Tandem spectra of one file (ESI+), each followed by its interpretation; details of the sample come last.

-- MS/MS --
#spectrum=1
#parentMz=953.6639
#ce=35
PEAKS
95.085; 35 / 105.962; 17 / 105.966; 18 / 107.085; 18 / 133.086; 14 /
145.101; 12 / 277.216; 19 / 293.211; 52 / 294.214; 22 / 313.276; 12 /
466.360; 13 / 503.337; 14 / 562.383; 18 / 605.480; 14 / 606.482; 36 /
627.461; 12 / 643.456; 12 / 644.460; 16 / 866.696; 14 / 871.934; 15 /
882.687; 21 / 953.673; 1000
By mass alone: 145.101 C11H13+, 107.085 C8H11+, 95.085 C7H11+. Retention time: 291 s.

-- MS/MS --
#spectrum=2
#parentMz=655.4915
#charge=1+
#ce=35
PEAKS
81.070; 133 C6H9+ / 83.085; 147 C6H11+ / 85.101; 105 C6H13+ / 87.044; 238 C4H7O2+ / 89.060; 1000 /
95.086; 104 C7H11+ / 109.101; 160 C8H13+ / 124.080; 87 / 133.086; 558 / 177.112; 343 /
221.137; 165 / 298.320; 84 / 327.290; 123 C20H39O3+ / 338.277; 110 / 357.337; 99 C22H45O3+ /
405.331; 84 / 406.982; 88 / 481.388; 244 C29H53O5+ / 521.420; 136 C32H57O5+ / 580.046; 92 /
603.499; 140 C38H67O5+ (CHNaO lost) / 639.505; 106
Ion formula probably C39H68NaO6+. This scan alone may not settle the call. Retention time: 291 s.

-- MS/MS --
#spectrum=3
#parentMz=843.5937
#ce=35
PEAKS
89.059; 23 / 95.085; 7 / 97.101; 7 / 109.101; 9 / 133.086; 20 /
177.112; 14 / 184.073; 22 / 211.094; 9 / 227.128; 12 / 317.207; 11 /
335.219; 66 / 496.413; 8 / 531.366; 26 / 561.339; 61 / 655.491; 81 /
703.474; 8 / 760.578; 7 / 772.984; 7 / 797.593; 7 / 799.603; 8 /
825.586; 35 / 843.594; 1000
By mass alone: 109.101 C8H13+, 97.101 C7H13+, 95.085 C7H11+, 89.059 C4H9O2+. Retention time: 292 s.

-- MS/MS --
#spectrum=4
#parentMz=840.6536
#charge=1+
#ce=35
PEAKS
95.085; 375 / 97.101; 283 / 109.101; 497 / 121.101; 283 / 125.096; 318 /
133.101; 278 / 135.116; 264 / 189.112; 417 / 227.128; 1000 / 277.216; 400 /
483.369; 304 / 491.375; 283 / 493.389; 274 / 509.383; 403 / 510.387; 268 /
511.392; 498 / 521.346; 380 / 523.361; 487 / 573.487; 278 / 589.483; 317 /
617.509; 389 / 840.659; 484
By mass alone: 135.116 C10H15+, 125.096 C8H13O+, 121.101 C9H13+, 109.101 C8H13+, 97.101 C7H13+, 95.085 C7H11+. Retention time: 292 s.

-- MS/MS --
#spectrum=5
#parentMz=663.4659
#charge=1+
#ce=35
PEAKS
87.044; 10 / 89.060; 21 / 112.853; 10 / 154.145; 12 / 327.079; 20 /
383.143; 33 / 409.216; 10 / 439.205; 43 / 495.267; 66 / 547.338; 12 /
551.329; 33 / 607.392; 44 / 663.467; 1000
By mass alone: 89.060 C4H9O2+, 87.044 C4H7O2+. Retention time: 293 s.

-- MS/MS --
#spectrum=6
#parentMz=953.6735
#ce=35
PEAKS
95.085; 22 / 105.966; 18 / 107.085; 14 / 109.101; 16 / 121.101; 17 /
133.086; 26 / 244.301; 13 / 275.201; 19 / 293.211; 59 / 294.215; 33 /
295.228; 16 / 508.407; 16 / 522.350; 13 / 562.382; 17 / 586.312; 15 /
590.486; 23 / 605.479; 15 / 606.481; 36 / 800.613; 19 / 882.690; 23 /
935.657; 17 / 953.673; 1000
By mass alone: 121.101 C9H13+, 109.101 C8H13+, 107.085 C8H11+, 95.085 C7H11+. Retention time: 293 s.

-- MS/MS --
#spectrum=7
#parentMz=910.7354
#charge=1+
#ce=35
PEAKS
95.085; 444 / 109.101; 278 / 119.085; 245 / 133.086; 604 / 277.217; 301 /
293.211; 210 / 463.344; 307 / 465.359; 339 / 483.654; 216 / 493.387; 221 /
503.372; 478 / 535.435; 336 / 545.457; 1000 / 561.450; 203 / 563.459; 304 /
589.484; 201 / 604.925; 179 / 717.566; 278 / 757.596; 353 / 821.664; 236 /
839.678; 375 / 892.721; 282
Neutral losses: H2O to 892.721. By mass alone: 119.085 C9H11+, 109.101 C8H13+, 95.085 C7H11+. Retention time: 293 s.

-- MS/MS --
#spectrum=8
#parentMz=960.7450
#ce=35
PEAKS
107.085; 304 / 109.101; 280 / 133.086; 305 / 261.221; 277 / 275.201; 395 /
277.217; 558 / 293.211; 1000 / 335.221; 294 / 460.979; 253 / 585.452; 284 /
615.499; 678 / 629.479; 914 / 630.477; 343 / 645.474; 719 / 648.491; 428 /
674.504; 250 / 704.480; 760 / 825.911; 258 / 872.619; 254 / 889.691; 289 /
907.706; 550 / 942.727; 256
By mass alone: 109.101 C8H13+, 107.085 C8H11+. Retention time: 293 s.

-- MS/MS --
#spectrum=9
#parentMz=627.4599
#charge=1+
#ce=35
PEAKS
87.044; 21 C4H7O2+ / 89.060; 74 / 95.086; 20 C7H11+ / 102.067; 11 / 133.086; 52 /
176.198; 11 / 177.112; 27 / 185.812; 10 / 213.137; 11 / 221.138; 12 /
311.259; 17 C19H35O3+ / 312.261; 18 / 317.209; 71 C18H30NaO3+ / 337.273; 11 C21H37O3+ / 353.718; 13 /
373.235; 31 / 383.185; 11 / 440.742; 10 / 573.485; 12 / 574.492; 83 /
592.501; 22 / 627.460; 1000 C37H64NaO6+ precursor
Ion C37H64NaO6+, likely [M+Na]+ of C37H64O6; structure open. This ion alone may not settle the call. Retention time: 294 s.

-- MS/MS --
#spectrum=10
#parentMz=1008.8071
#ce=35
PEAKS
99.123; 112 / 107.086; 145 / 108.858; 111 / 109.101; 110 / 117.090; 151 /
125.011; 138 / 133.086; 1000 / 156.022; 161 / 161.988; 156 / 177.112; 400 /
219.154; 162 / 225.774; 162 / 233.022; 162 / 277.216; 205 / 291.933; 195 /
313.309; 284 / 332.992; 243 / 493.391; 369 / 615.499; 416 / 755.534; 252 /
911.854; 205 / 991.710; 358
By mass alone: 109.101 C8H13+, 107.086 C8H11+. Retention time: 295 s.

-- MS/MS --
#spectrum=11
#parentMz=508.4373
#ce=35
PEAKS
71.086; 108 C5H11+ / 73.028; 249 C3H5O2+ / 80.054; 75 / 83.085; 74 C6H11+ / 87.044; 224 C4H7O2+ /
89.060; 1000 / 102.068; 79 / 133.086; 553 / 137.060; 69 C8H9O2+ / 139.075; 182 C8H11O2+ /
177.091; 598 C11H13O2+ / 177.112; 235 / 221.138; 164 / 239.148; 72 / 255.081; 71 /
399.362; 164 C28H47O+ / 403.358; 179 C27H47O2+ / 417.373; 86 C28H49O2+ (C3H9NO2 lost) / 427.358; 184 C29H47O2+ (C2H11NO2 lost) / 445.369; 769 C29H49O3+ (C2H9NO lost) /
463.380; 382 / 491.430; 158 C31H57NO3+•
Ion formula probably C31H58NO4+. This scan alone may not settle the call. Retention time: 297 s.

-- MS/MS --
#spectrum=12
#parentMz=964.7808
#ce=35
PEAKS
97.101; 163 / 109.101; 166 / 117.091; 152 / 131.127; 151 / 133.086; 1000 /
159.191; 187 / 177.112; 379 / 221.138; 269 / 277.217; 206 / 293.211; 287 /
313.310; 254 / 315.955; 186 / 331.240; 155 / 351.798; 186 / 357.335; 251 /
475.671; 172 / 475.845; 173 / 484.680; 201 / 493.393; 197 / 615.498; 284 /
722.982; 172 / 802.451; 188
By mass alone: 117.091 C6H13O2+, 109.101 C8H13+, 97.101 C7H13+. Retention time: 297 s.

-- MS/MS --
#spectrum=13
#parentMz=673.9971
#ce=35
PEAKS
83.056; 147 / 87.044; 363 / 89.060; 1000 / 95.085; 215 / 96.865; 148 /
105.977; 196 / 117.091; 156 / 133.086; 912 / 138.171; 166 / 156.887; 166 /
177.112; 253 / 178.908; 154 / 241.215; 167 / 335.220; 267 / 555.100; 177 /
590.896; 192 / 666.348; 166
By mass alone: 117.091 C6H13O2+, 95.085 C7H11+, 89.060 C4H9O2+, 87.044 C4H7O2+. Retention time: 299 s.

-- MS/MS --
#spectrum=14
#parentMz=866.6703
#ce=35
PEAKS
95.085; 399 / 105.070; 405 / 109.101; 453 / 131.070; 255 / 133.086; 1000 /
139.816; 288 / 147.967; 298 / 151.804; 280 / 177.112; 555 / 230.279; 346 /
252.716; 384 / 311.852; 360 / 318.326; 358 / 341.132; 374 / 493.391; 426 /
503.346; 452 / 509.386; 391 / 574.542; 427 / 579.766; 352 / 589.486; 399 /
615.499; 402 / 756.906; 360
By mass alone: 109.101 C8H13+, 105.070 C8H9+, 95.085 C7H11+. Retention time: 299 s.

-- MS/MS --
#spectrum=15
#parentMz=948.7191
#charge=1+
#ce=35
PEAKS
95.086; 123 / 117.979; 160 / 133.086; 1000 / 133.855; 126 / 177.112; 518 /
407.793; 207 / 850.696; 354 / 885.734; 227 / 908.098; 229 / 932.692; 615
By mass alone: 95.086 C7H11+. Retention time: 302 s.

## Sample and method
Sample origin: Homo sapiens
MS platform: Obitrap ID-X Tribrid
Decomposition stage: Fresh
Method: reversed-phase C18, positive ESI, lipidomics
Material: tibial bone
Time: 2-10 days (fresh, pre-placement)
Clinical group: deceased body donor
Study: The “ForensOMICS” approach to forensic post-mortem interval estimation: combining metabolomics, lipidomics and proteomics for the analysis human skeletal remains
